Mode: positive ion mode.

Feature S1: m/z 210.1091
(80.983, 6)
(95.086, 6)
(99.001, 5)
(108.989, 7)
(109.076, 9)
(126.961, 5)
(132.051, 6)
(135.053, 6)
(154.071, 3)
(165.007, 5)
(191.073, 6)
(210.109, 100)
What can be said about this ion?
Tentative composition C9H17NNaO3+. This scan alone may not settle the call. RT 2.2 min.

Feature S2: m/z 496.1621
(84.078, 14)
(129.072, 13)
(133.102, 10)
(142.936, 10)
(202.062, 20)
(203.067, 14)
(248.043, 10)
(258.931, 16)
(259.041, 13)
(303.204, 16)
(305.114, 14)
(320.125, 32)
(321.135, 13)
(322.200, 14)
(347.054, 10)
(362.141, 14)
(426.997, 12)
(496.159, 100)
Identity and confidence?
No confident formula. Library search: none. RT 3.4 min.

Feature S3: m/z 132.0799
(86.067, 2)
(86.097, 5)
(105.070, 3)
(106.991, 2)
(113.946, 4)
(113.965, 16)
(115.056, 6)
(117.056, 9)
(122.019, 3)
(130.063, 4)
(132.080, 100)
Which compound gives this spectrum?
Tentative composition C9H10N+. This scan alone may not settle the call. RT 1.5 min.

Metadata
Organism: Homo sapiens
Acquired on: maXis 4G
Study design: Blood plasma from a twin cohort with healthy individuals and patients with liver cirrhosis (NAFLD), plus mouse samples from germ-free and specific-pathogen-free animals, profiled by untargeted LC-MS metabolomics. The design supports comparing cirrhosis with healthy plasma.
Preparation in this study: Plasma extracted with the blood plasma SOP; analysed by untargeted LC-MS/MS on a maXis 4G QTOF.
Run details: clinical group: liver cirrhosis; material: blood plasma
Project: Nobel twin study blood plasma
MassIVE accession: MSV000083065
